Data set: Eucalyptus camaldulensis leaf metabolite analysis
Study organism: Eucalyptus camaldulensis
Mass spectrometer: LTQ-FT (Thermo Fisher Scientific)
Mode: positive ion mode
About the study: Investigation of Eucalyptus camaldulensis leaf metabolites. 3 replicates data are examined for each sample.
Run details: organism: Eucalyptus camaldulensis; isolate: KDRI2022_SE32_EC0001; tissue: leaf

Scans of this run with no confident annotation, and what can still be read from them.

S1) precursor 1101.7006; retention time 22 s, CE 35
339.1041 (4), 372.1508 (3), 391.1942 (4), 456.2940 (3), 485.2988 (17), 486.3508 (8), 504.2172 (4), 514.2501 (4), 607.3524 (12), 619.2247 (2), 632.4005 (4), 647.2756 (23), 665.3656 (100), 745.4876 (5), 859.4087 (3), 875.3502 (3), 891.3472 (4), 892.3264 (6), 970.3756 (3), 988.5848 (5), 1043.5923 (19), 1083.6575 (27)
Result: [M+H]+ of C60H92N8O11; a weak lead is Aureobasidin A, CCC(C)C1NC(=O)C2CCCN2C(=O)C(Cc2ccccc2)N(C)C(=O)C(Cc2ccccc2)NC(=O)C(C(C)C)N(C)C(=O)C(C(C)CC)OC(=O)C(C(C)(C)O)N(C)C(=O)C(CC(C)C)NC(=O)C(C(C)C)N(C)C1=O or something close to it. A better scan would help confirm this.
Structure candidates for C60H92N8O11 [M+H]+, most likely first: 53% Aureobasidin A, CCC(C)C1NC(=O)C2CCCN2C(=O)C(Cc2ccccc2)N(C)C(=O)C(Cc2ccccc2)NC(=O)C(C(C)C)N(C)C(=O)C(C(C)CC)OC(=O)C(C(C)(C)O)N(C)C(=O)C(CC(C)C)NC(=O)C(C(C)C)N(C)C1=O; 3% CCC(C)C1OC(=O)C(C(C)(C)O)N(C)C(=O)C(CC(C)C)NC(=O)C(C(C)C)N(C)C(=O)C(CC(C)C)NC(=O)C2CCCN2C(=O)C(Cc2ccccc2)N(C)C(=O)C(Cc2ccccc2)NC(=O)C(C(C)C)N(C)C1=O; 3% CCC(C)C1NC(=O)C2CCCN2C(=O)C(Cc2ccccc2)N(C)C(=O)C(Cc2ccccc2)NC(=O)C(C(C)C)N(C)C(=O)C(C(C)CC)OC(=O)C(C(O)CC)N(C)C(=O)C(CC(C)C)NC(=O)C(C(C)C)N(C)C1=O; 41% other

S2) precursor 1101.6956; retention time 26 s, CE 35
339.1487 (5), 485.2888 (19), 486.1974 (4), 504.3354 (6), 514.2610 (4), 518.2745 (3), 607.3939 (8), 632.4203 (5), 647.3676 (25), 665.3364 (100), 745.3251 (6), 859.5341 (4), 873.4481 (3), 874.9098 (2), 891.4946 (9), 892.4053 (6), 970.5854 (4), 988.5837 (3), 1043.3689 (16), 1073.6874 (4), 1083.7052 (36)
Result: [M+H]+ of C60H92N8O11; a weak lead is Aureobasidin A, CCC(C)C1NC(=O)C2CCCN2C(=O)C(Cc2ccccc2)N(C)C(=O)C(Cc2ccccc2)NC(=O)C(C(C)C)N(C)C(=O)C(C(C)CC)OC(=O)C(C(C)(C)O)N(C)C(=O)C(CC(C)C)NC(=O)C(C(C)C)N(C)C1=O or something close to it. A better scan would help confirm this.
Structure candidates for C60H92N8O11 [M+H]+, most likely first: 53% Aureobasidin A, CCC(C)C1NC(=O)C2CCCN2C(=O)C(Cc2ccccc2)N(C)C(=O)C(Cc2ccccc2)NC(=O)C(C(C)C)N(C)C(=O)C(C(C)CC)OC(=O)C(C(C)(C)O)N(C)C(=O)C(CC(C)C)NC(=O)C(C(C)C)N(C)C1=O; 3% CCC(C)C1OC(=O)C(C(C)(C)O)N(C)C(=O)C(CC(C)C)NC(=O)C(C(C)C)N(C)C(=O)C(CC(C)C)NC(=O)C2CCCN2C(=O)C(Cc2ccccc2)N(C)C(=O)C(Cc2ccccc2)NC(=O)C(C(C)C)N(C)C1=O; 3% CCC(C)C1NC(=O)C2CCCN2C(=O)C(Cc2ccccc2)N(C)C(=O)C(Cc2ccccc2)NC(=O)C(C(C)C)N(C)C(=O)C(C(C)CC)OC(=O)C(C(O)CC)N(C)C(=O)C(CC(C)C)NC(=O)C(C(C)C)N(C)C1=O; 41% other

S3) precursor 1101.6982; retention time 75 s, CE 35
339.2123 (5), 357.0463 (2), 391.2888 (4), 485.2405 (16), 486.1786 (7), 504.2932 (6), 514.4058 (4), 536.3485 (4), 598.3077 (3), 607.3964 (8), 647.2961 (25), 665.3495 (100), 745.5245 (7), 834.2072 (3), 859.5254 (4), 891.5603 (5), 892.4075 (6), 970.3022 (3), 988.5745 (5, C53H78N7O11+ loss of C7H15N), 1043.5103 (18), 1073.7101 (2), 1083.5718 (25)
Result: [M+H]+ of C60H92N8O11; a weak lead is Aureobasidin A, CCC(C)C1NC(=O)C2CCCN2C(=O)C(Cc2ccccc2)N(C)C(=O)C(Cc2ccccc2)NC(=O)C(C(C)C)N(C)C(=O)C(C(C)CC)OC(=O)C(C(C)(C)O)N(C)C(=O)C(CC(C)C)NC(=O)C(C(C)C)N(C)C1=O or something close to it.
Structure candidates for C60H92N8O11 [M+H]+, most likely first: 57% Aureobasidin A, CCC(C)C1NC(=O)C2CCCN2C(=O)C(Cc2ccccc2)N(C)C(=O)C(Cc2ccccc2)NC(=O)C(C(C)C)N(C)C(=O)C(C(C)CC)OC(=O)C(C(C)(C)O)N(C)C(=O)C(CC(C)C)NC(=O)C(C(C)C)N(C)C1=O; 43% other

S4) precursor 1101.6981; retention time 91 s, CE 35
339.1001 (6), 372.0660 (4), 391.3561 (4), 485.4371 (18), 486.3813 (6), 504.3769 (6), 514.3401 (2), 607.2500 (9), 616.3458 (3), 632.3187 (7), 637.3165 (3), 647.2657 (29), 665.3512 (100), 745.3291 (3), 833.5959 (2), 859.5123 (5), 891.4684 (4, C45H63N8O11+), 892.3954 (3), 970.4056 (4), 988.5923 (4), 1043.4128 (24), 1083.5924 (33)
Result: [M+H]+ of C60H92N8O11; a weak lead is Aureobasidin A, CCC(C)C1NC(=O)C2CCCN2C(=O)C(Cc2ccccc2)N(C)C(=O)C(Cc2ccccc2)NC(=O)C(C(C)C)N(C)C(=O)C(C(C)CC)OC(=O)C(C(C)(C)O)N(C)C(=O)C(CC(C)C)NC(=O)C(C(C)C)N(C)C1=O or something close to it.

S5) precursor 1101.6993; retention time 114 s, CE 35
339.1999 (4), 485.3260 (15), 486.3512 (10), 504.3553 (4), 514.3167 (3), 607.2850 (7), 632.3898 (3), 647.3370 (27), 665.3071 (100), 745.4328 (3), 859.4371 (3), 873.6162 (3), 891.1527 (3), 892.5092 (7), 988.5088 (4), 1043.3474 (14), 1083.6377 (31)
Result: [M+H]+ of C60H92N8O11; a weak lead is Aureobasidin A, CCC(C)C1NC(=O)C2CCCN2C(=O)C(Cc2ccccc2)N(C)C(=O)C(Cc2ccccc2)NC(=O)C(C(C)C)N(C)C(=O)C(C(C)CC)OC(=O)C(C(C)(C)O)N(C)C(=O)C(CC(C)C)NC(=O)C(C(C)C)N(C)C1=O or something close to it.
Structure candidates for C60H92N8O11 [M+H]+, most likely first: 58% Aureobasidin A, CCC(C)C1NC(=O)C2CCCN2C(=O)C(Cc2ccccc2)N(C)C(=O)C(Cc2ccccc2)NC(=O)C(C(C)C)N(C)C(=O)C(C(C)CC)OC(=O)C(C(C)(C)O)N(C)C(=O)C(CC(C)C)NC(=O)C(C(C)C)N(C)C1=O; 42% other

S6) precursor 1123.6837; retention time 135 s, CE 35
994.6061 (8), 1037.6556 (4), 1065.6187 (100, C58H86N6NaO11+ loss of C2H6N2), 1066.6914 (4), 1095.6475 (4), 1105.6968 (25)
Result: [M+Na]+ of C60H92N8O11; a weak lead is Aureobasidin A, CCC(C)C1NC(=O)C2CCCN2C(=O)C(Cc2ccccc2)N(C)C(=O)C(Cc2ccccc2)NC(=O)C(C(C)C)N(C)C(=O)C(C(C)CC)OC(=O)C(C(C)(C)O)N(C)C(=O)C(CC(C)C)NC(=O)C(C(C)C)N(C)C1=O or something close to it. Another ion of the same compound would help confirm this.

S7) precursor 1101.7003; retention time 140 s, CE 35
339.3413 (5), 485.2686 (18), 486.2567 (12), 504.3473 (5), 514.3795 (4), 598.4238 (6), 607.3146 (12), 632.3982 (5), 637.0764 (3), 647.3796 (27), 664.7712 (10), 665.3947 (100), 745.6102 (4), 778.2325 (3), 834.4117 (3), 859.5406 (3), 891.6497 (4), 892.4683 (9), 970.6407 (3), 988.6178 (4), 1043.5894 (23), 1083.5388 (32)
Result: [M+H]+ of C60H92N8O11; a weak lead is Aureobasidin A, CCC(C)C1NC(=O)C2CCCN2C(=O)C(Cc2ccccc2)N(C)C(=O)C(Cc2ccccc2)NC(=O)C(C(C)C)N(C)C(=O)C(C(C)CC)OC(=O)C(C(C)(C)O)N(C)C(=O)C(CC(C)C)NC(=O)C(C(C)C)N(C)C1=O or something close to it.
Structure candidates for C60H92N8O11 [M+H]+, most likely first: 57% Aureobasidin A, CCC(C)C1NC(=O)C2CCCN2C(=O)C(Cc2ccccc2)N(C)C(=O)C(Cc2ccccc2)NC(=O)C(C(C)C)N(C)C(=O)C(C(C)CC)OC(=O)C(C(C)(C)O)N(C)C(=O)C(CC(C)C)NC(=O)C(C(C)C)N(C)C1=O; 12% CCC(C)C1OC(=O)C(C(C)(C)O)N(C)C(=O)C(CC(C)C)NC(=O)C(C(C)C)N(C)C(=O)C(CC(C)C)NC(=O)C2CCCN2C(=O)C(Cc2ccccc2)N(C)C(=O)C(Cc2ccccc2)NC(=O)C(C(C)C)N(C)C1=O; 5% CCC(C)C1NC(=O)C2CCCN2C(=O)C(Cc2ccccc2)N(C)C(=O)C(Cc2ccccc2)NC(=O)C(C(C)C)N(C)C(=O)C(C(C)CC)OC(=O)C(C(O)CC)N(C)C(=O)C(CC(C)C)NC(=O)C(C(C)C)N(C)C1=O; 4% CCC(C)C1N=C(O)C2CCCN2C(=O)C(C(O)c2ccccc2)N(C)C(=O)C(Cc2ccccc2)N=C(O)C(C(C)C)N(C)C(=O)C(C(C)CC)OC(=O)C(C(C)C)N(C)C(=O)C(CC(C)C)N=C(O)C(C(C)C)N(C)C1=O; 22% other

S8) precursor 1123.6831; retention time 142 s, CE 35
863.4159 (3), 994.6194 (7), 1037.6322 (4), 1065.6057 (100, C56H82N8NaO11+ loss of C4H10), 1066.6896 (4), 1095.6865 (4), 1105.6836 (25)
Result: [M+Na]+ of C60H92N8O11; a weak lead is Aureobasidin A, CCC(C)C1NC(=O)C2CCCN2C(=O)C(Cc2ccccc2)N(C)C(=O)C(Cc2ccccc2)NC(=O)C(C(C)C)N(C)C(=O)C(C(C)CC)OC(=O)C(C(C)(C)O)N(C)C(=O)C(CC(C)C)NC(=O)C(C(C)C)N(C)C1=O or something close to it. Another ion of the same compound would help confirm this.

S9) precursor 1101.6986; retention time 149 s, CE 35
339.2679 (4, C24H35O+), 391.2561 (3), 456.1991 (2), 485.3737 (16), 486.3266 (9), 504.2156 (6), 514.3328 (2), 536.2155 (3), 607.2529 (6), 632.3173 (4), 647.3617 (31), 665.3600 (100), 859.2900 (4), 873.3656 (4), 891.4086 (7), 892.3595 (6), 970.3486 (5), 1043.4470 (23), 1083.5515 (35)
Result: [M+H]+ of C60H92N8O11; a weak lead is Aureobasidin A, CCC(C)C1NC(=O)C2CCCN2C(=O)C(Cc2ccccc2)N(C)C(=O)C(Cc2ccccc2)NC(=O)C(C(C)C)N(C)C(=O)C(C(C)CC)OC(=O)C(C(C)(C)O)N(C)C(=O)C(CC(C)C)NC(=O)C(C(C)C)N(C)C1=O or something close to it.
Structure candidates for C60H92N8O11 [M+H]+, most likely first: 58% Aureobasidin A, CCC(C)C1NC(=O)C2CCCN2C(=O)C(Cc2ccccc2)N(C)C(=O)C(Cc2ccccc2)NC(=O)C(C(C)C)N(C)C(=O)C(C(C)CC)OC(=O)C(C(C)(C)O)N(C)C(=O)C(CC(C)C)NC(=O)C(C(C)C)N(C)C1=O; 42% other

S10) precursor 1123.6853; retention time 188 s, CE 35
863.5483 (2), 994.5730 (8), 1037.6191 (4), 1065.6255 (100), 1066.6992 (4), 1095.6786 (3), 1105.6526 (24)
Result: Likely Aureobasidin A, CCC(C)C1NC(=O)C2CCCN2C(=O)C(Cc2ccccc2)N(C)C(=O)C(Cc2ccccc2)NC(=O)C(C(C)C)N(C)C(=O)C(C(C)CC)OC(=O)C(C(C)(C)O)N(C)C(=O)C(CC(C)C)NC(=O)C(C(C)C)N(C)C1=O or a close isomer (C60H92N8O11, [M+Na]+). Another ion of the same compound would help confirm this.

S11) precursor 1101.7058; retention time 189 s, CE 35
339.1819 (7), 391.2092 (4), 485.2454 (21), 486.2095 (11), 504.2946 (5), 607.3219 (8), 632.3010 (3), 647.3799 (31), 665.3523 (100), 744.9001 (2), 834.3175 (4), 891.3834 (5), 892.4431 (4), 970.6984 (5, C58H92N5O7+ loss of C2HN3O4), 988.4766 (3), 1043.5518 (11), 1083.6244 (28)
Result: [M+H]+ of C60H92N8O11; a weak lead is Aureobasidin A, CCC(C)C1NC(=O)C2CCCN2C(=O)C(Cc2ccccc2)N(C)C(=O)C(Cc2ccccc2)NC(=O)C(C(C)C)N(C)C(=O)C(C(C)CC)OC(=O)C(C(C)(C)O)N(C)C(=O)C(CC(C)C)NC(=O)C(C(C)C)N(C)C1=O or something close to it. A better scan would help confirm this.
Structure candidates for C60H92N8O11 [M+H]+, most likely first: 53% Aureobasidin A, CCC(C)C1NC(=O)C2CCCN2C(=O)C(Cc2ccccc2)N(C)C(=O)C(Cc2ccccc2)NC(=O)C(C(C)C)N(C)C(=O)C(C(C)CC)OC(=O)C(C(C)(C)O)N(C)C(=O)C(CC(C)C)NC(=O)C(C(C)C)N(C)C1=O; 8% CCC(C)C1OC(=O)C(C(C)(C)O)N(C)C(=O)C(CC(C)C)NC(=O)C(C(C)C)N(C)C(=O)C(CC(C)C)NC(=O)C2CCCN2C(=O)C(Cc2ccccc2)N(C)C(=O)C(Cc2ccccc2)NC(=O)C(C(C)C)N(C)C1=O; 5% CCC(C)C1NC(=O)C2CCCN2C(=O)C(Cc2ccccc2)N(C)C(=O)C(Cc2ccccc2)NC(=O)C(C(C)C)N(C)C(=O)C(C(C)CC)OC(=O)C(C(O)CC)N(C)C(=O)C(CC(C)C)NC(=O)C(C(C)C)N(C)C1=O; 4% CCC(C)C1N=C(O)C2CCCN2C(=O)C(C(O)c2ccccc2)N(C)C(=O)C(Cc2ccccc2)N=C(O)C(C(C)C)N(C)C(=O)C(C(C)CC)OC(=O)C(C(C)C)N(C)C(=O)C(CC(C)C)N=C(O)C(C(C)C)N(C)C1=O; 30% other

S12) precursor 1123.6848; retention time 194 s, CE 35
863.5303 (2), 994.5869 (8), 1037.6169 (4), 1065.6176 (100, C58H86N6NaO11+ loss of C2H6N2), 1066.6921 (4), 1095.7075 (4), 1105.6276 (26)
Result: [M+Na]+ of C60H92N8O11; a weak lead is Aureobasidin A, CCC(C)C1NC(=O)C2CCCN2C(=O)C(Cc2ccccc2)N(C)C(=O)C(Cc2ccccc2)NC(=O)C(C(C)C)N(C)C(=O)C(C(C)CC)OC(=O)C(C(C)(C)O)N(C)C(=O)C(CC(C)C)NC(=O)C(C(C)C)N(C)C1=O or something close to it. Another ion of the same compound would help confirm this.

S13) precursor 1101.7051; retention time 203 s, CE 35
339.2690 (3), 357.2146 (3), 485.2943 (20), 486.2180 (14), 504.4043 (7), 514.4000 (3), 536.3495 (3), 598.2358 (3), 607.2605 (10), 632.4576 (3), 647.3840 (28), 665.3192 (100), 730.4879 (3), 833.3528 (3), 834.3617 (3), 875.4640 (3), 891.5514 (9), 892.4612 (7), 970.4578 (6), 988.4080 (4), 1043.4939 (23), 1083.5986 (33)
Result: [M+H]+ of C60H92N8O11; a weak lead is Aureobasidin A, CCC(C)C1NC(=O)C2CCCN2C(=O)C(Cc2ccccc2)N(C)C(=O)C(Cc2ccccc2)NC(=O)C(C(C)C)N(C)C(=O)C(C(C)CC)OC(=O)C(C(C)(C)O)N(C)C(=O)C(CC(C)C)NC(=O)C(C(C)C)N(C)C1=O or something close to it. A better scan would help confirm this.
Structure candidates for C60H92N8O11 [M+H]+, most likely first: 53% Aureobasidin A, CCC(C)C1NC(=O)C2CCCN2C(=O)C(Cc2ccccc2)N(C)C(=O)C(Cc2ccccc2)NC(=O)C(C(C)C)N(C)C(=O)C(C(C)CC)OC(=O)C(C(C)(C)O)N(C)C(=O)C(CC(C)C)NC(=O)C(C(C)C)N(C)C1=O; 8% CCC(C)C1OC(=O)C(C(C)(C)O)N(C)C(=O)C(CC(C)C)NC(=O)C(C(C)C)N(C)C(=O)C(CC(C)C)NC(=O)C2CCCN2C(=O)C(Cc2ccccc2)N(C)C(=O)C(Cc2ccccc2)NC(=O)C(C(C)C)N(C)C1=O; 5% CCC(C)C1NC(=O)C2CCCN2C(=O)C(Cc2ccccc2)N(C)C(=O)C(Cc2ccccc2)NC(=O)C(C(C)C)N(C)C(=O)C(C(C)CC)OC(=O)C(C(O)CC)N(C)C(=O)C(CC(C)C)NC(=O)C(C(C)C)N(C)C1=O; 4% CCC(C)C1N=C(O)C2CCCN2C(=O)C(C(O)c2ccccc2)N(C)C(=O)C(Cc2ccccc2)N=C(O)C(C(C)C)N(C)C(=O)C(C(C)CC)OC(=O)C(C(C)C)N(C)C(=O)C(CC(C)C)N=C(O)C(C(C)C)N(C)C1=O; 30% other

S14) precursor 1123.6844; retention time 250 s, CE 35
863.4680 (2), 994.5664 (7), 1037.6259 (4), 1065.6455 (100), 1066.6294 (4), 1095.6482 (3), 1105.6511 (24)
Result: Tentative composition C60H92N8NaO11+. Another ion of the same compound would help confirm this.

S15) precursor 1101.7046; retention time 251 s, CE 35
339.2449 (4), 391.2444 (3), 485.3710 (12), 486.2125 (4), 504.3238 (6), 536.2153 (2), 598.3347 (3), 607.3749 (9), 647.3718 (27), 665.3065 (100), 859.3148 (2), 891.4994 (4, C46H67N8O10+), 892.3201 (6), 970.6038 (2), 1043.3643 (21), 1073.7009 (2), 1083.6255 (24)
Result: [M+H]+ of C60H92N8O11; a weak lead is Aureobasidin A, CCC(C)C1NC(=O)C2CCCN2C(=O)C(Cc2ccccc2)N(C)C(=O)C(Cc2ccccc2)NC(=O)C(C(C)C)N(C)C(=O)C(C(C)CC)OC(=O)C(C(C)(C)O)N(C)C(=O)C(CC(C)C)NC(=O)C(C(C)C)N(C)C1=O or something close to it. A better scan would help confirm this.
Structure candidates for C60H92N8O11 [M+H]+, most likely first: 53% Aureobasidin A, CCC(C)C1NC(=O)C2CCCN2C(=O)C(Cc2ccccc2)N(C)C(=O)C(Cc2ccccc2)NC(=O)C(C(C)C)N(C)C(=O)C(C(C)CC)OC(=O)C(C(C)(C)O)N(C)C(=O)C(CC(C)C)NC(=O)C(C(C)C)N(C)C1=O; 8% CCC(C)C1OC(=O)C(C(C)(C)O)N(C)C(=O)C(CC(C)C)NC(=O)C(C(C)C)N(C)C(=O)C(CC(C)C)NC(=O)C2CCCN2C(=O)C(Cc2ccccc2)N(C)C(=O)C(Cc2ccccc2)NC(=O)C(C(C)C)N(C)C1=O; 4% CCC(C)C1NC(=O)C2CCCN2C(=O)C(Cc2ccccc2)N(C)C(=O)C(Cc2ccccc2)NC(=O)C(C(C)C)N(C)C(=O)C(C(C)CC)OC(=O)C(C(O)CC)N(C)C(=O)C(CC(C)C)NC(=O)C(C(C)C)N(C)C1=O; 4% CCC(C)C1N=C(O)C2CCCN2C(=O)C(C(O)c2ccccc2)N(C)C(=O)C(Cc2ccccc2)N=C(O)C(C(C)C)N(C)C(=O)C(C(C)CC)OC(=O)C(C(C)C)N(C)C(=O)C(CC(C)C)N=C(O)C(C(C)C)N(C)C1=O; 31% other
